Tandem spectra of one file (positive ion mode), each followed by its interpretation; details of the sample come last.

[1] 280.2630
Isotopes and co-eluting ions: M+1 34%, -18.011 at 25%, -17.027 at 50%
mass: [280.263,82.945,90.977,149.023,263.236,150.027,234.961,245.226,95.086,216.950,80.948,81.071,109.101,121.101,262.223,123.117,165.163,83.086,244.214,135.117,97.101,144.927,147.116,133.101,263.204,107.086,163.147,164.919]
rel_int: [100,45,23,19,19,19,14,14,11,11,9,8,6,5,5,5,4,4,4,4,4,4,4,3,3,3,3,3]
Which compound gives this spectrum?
Best ion formula, uncertain: C18H34NO+. Another ion of the same compound would help confirm this. RT = 294 s Energy setting: 25.

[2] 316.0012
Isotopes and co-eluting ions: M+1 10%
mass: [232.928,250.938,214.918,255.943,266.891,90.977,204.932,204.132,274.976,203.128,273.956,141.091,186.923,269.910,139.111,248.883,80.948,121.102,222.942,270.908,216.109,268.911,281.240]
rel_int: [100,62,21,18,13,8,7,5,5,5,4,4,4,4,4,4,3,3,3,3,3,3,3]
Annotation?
Likely inorganic or metal-containing ion. RT = 295 s Energy setting: 25.

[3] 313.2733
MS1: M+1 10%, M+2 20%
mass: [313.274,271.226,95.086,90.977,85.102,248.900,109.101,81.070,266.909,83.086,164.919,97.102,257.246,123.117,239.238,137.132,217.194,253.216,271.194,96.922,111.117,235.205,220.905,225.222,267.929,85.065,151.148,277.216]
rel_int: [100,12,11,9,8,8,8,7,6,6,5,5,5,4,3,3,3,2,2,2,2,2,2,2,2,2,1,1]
ann: ["C19H37O3+ precursor",null,"C7H11+",null,"C6H13+",null,"C8H13+","C6H9+",null,"C6H11+",null,"C7H13+",null,"C9H15+","C16H31O+ loss of C3H6O2","C10H17+",null,"C16H29O2+ loss of C3H8O",null,null,"C8H15+",null,null,"C15H29O+ loss of C4H8O2",null,"C5H9O+","C11H19+",null]
Annotation?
Composition C19H37O3+; not identified further. RT = 293 s Energy setting: 25.

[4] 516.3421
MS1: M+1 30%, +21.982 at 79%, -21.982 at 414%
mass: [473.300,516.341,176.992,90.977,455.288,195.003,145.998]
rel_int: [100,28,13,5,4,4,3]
ann: ["C23H47NaO6P+ loss of C2H5N","C25H52NNaO6P+ precursor","C3H7NaO5P+",null,null,null,null]
Which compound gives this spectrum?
Probably LPE O-20:1, C25H52NO6P, as [M+Na]+. RT = 295 s Energy setting: 25.

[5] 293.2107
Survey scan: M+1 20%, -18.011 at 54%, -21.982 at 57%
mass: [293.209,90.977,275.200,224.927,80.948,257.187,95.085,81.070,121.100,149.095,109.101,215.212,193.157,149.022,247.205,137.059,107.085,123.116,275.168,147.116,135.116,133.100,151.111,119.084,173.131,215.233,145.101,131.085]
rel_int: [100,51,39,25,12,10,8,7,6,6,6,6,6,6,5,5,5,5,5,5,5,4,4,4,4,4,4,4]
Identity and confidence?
Mass differences fit H2O to 275.200. Small ions: 145.101 C11H13+, 109.101 C8H13+, 107.085 C8H11+, 95.085 C7H11+, 81.070 C6H9+. No confident formula. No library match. RT = 293 s Energy setting: 25.

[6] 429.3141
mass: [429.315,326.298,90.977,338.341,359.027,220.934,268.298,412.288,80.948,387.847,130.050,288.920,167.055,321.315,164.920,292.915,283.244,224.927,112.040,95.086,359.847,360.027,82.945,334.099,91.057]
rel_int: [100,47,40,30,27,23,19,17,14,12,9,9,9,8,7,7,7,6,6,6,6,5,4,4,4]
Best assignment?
Mass differences fit NH3 to 412.288. Small ions: 130.050 C5H8NO3+, 112.040 C5H6NO2+. No confident formula. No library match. The spectrum may be mixed. RT = 290 s Energy setting: 25.

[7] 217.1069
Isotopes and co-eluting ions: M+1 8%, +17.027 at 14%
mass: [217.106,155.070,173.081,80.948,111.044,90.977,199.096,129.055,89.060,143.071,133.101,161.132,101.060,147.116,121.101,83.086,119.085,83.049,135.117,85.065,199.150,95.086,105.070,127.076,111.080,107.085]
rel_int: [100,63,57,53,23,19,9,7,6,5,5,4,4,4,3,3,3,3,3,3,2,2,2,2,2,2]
ann: ["C10H17O5+ precursor","C8H11O3+ loss of C2H6O2","C8H13O4+ loss of C2H4O",null,"C6H7O2+",null,null,"C6H9O3+ loss of C4H8O2","C4H9O2+","C7H11O3+ loss of C3H6O2",null,null,"C5H9O2+",null,"C9H13+ loss of CH4O5","C6H11+","C9H11+ loss of CH6O5","C5H7O+",null,"C5H9O+",null,null,null,null,null,null]
What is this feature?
Likely formula C10H16O5 ([M+H]+, ion C10H17O5+). RT = 292 s Energy setting: 25.
Candidates, with the chance of each: Lactone G (AA-DEG), O=C1CCCCC(=O)OCCOCCO1 as [M+H]+: 29% | bis(2-hydroxyethyl) hexanedioate, O=C(CCCCC(=O)OCCO)OCCO as [M+H-H2O]+: 5% | other: 66%

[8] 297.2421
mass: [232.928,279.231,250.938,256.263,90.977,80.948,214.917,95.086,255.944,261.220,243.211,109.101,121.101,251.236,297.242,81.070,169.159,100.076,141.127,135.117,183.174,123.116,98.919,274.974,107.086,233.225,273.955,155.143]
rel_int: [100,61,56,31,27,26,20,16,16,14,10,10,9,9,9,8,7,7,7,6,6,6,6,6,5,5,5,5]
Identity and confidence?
Composition C18H33O3+; not identified further. Some main peaks are unassigned, so the spectrum may be mixed. The spectrum may be mixed. RT = 292 s Energy setting: 25.

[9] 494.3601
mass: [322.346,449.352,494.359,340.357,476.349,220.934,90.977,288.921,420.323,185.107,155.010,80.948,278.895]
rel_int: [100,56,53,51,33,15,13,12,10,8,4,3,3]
ann: ["C22H44N+",null,"C25H53NO6P+ precursor","C22H46NO+","C25H51NO5P+ loss of H2O",null,null,null,"C22H47NO4P+ loss of C3H6O2",null,null,null,null]
Best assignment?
A weak lead: LPE O-20:1, C25H52NO6P, [M+H]+. Another ion of the same compound would help confirm this. The spectrum may be mixed. RT = 292 s Energy setting: 25.

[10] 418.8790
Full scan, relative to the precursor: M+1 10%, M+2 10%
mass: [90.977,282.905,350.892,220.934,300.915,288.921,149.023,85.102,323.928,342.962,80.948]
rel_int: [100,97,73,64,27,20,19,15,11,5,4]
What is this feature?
Likely inorganic or metal-containing ion. RT = 291 s Energy setting: 25.

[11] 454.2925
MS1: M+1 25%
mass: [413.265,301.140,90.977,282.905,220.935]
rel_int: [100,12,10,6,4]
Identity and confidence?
Candidate ion formulas, none certain: C21H45NO7P+ (score 0.14, explains 29%). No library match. RT = 295 s Energy setting: 25.

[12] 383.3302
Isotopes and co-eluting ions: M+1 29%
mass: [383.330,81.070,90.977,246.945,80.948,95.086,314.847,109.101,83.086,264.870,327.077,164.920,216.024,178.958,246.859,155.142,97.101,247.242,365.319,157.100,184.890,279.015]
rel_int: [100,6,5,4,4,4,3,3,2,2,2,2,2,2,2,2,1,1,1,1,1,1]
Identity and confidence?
Best ion formula, uncertain: C27H43O+. This spectrum alone may not be enough to confirm it. RT = 293 s Energy setting: 25.

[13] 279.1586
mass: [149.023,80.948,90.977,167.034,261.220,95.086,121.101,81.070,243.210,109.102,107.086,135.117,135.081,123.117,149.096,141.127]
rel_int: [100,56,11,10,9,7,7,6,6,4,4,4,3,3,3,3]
ann: ["C8H5O3+",null,null,"C8H7O4+",null,"C7H11+","C9H13+","C6H9+",null,"C8H13+","C8H11+",null,null,null,null,null]
Annotation?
Likely formula C16H22O4 ([M+H]+, ion C16H23O4+). Class: Benzene and substituted derivatives. The spectrum may be mixed. RT = 291 s Energy setting: 25.
Candidates for C16H22O4 [M+H]+, with the chance of each: Dibutyl phthalate, CCCCOC(=O)c1ccccc1C(=O)OCCCC: 9% | Diisobutyl phthalate, CC(C)COC(=O)c1ccccc1C(=O)OCC(C)C: 6% | other: 85%

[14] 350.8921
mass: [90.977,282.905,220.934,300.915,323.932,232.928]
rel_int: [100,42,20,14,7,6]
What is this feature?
Likely inorganic or metal-containing ion. RT = 294 s Energy setting: 25.

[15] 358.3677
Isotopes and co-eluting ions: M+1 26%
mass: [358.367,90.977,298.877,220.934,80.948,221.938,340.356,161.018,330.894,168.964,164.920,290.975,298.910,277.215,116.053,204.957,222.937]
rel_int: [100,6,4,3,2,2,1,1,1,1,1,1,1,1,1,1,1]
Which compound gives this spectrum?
Best ion formula, uncertain: C22H48NO2+. This scan alone may not settle the call. RT = 293 s Energy setting: 25.

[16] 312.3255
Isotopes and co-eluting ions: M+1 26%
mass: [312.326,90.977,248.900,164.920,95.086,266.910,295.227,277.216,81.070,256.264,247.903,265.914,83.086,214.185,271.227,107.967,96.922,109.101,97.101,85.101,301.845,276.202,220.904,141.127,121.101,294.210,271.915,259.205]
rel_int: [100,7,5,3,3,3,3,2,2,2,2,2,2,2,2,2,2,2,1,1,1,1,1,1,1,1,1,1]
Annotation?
Composition C20H42NO+; not identified further. This scan alone may not settle the call. RT = 295 s Energy setting: 25.

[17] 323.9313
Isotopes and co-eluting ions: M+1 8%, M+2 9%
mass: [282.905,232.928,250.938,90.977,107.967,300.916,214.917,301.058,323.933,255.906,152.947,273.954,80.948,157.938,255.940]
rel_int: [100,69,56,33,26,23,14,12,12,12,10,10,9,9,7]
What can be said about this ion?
Likely inorganic or metal-containing ion. RT = 294 s Energy setting: 25.

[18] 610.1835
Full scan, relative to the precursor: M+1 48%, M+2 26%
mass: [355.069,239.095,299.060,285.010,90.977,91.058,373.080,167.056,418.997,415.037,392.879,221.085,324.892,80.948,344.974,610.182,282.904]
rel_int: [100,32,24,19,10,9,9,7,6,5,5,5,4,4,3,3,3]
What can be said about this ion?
Likely siloxane background ion. RT = 294 s Energy setting: 25.

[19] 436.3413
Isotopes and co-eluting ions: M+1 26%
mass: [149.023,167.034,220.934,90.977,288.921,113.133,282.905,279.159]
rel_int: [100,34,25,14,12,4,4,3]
ann: ["C8H5O3+","C8H7O4+",null,null,null,null,null,null]
Identity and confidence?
Likely formula C26H42O4 ([M+NH4]+, ion C26H46NO4+). Class: Benzene and substituted derivatives. This scan alone may not settle the call. RT = 292 s Energy setting: 25.
Candidates for C26H42O4 [M+NH4]+, with the chance of each: Dinonyl phthalate, CCCCCCCCCOC(=O)c1ccccc1C(=O)OCCCCCCCCC: 7% | dinonan-2-yl benzene-1,3-dicarboxylate, CCCCCCCC(C)OC(=O)c1cccc(C(=O)OC(C)CCCCCCC)c1: 3% | other: 90%

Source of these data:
Organism or sample type: Homo sapiens
MS platform: ABI Sciex 6600 TripleTOF
Study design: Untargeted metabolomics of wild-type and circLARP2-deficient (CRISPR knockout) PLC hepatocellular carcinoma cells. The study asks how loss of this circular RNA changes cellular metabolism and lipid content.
Material: Cultured cells
Genotype: wild type
Strain: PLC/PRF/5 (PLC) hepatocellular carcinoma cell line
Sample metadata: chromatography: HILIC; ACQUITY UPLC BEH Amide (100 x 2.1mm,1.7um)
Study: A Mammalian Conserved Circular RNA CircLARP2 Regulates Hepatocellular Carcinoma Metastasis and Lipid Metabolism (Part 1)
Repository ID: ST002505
